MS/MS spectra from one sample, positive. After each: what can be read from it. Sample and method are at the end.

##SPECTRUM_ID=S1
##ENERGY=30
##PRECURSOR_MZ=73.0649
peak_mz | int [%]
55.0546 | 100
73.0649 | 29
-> Ion C4H9O+, likely [M+H]+ of C4H8O; structure open. Likely class: Organooxygen compounds. Elutes at 842 s.
Chance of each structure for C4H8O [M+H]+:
- 0.47 Butanone, CCC(C)=O
- 0.11 2-methylpropanal, CC(C)C=O
- 0.42 something else
Annotated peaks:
- 55.0546: C4H7+ (H2O lost)
- 73.0649: C4H9O+ (precursor)

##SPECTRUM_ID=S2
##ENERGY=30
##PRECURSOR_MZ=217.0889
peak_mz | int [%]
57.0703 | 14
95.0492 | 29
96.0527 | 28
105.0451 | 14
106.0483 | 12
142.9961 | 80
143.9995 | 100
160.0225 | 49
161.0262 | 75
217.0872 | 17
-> Reads as magnesium adduct ion (MgC4H16N3O4Na+). Elutes at 843 s.

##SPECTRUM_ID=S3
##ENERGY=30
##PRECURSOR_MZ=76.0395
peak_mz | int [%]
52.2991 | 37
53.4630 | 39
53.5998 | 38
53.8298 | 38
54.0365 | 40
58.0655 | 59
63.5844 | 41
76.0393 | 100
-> The ion is C2H6NO2+. This scan alone may not settle the call. Some main peaks are unassigned, so the spectrum may be mixed. Elutes at 843 s.

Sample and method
Sample origin: Arabidopsis thaliana
Instrument: Thermo Q Exactive HF hybrid Orbitrap
Method: HILIC amide, positive mode
Material: plant tissue
Data set: Arabidopsis Nit1 knockout metabolomics
Repository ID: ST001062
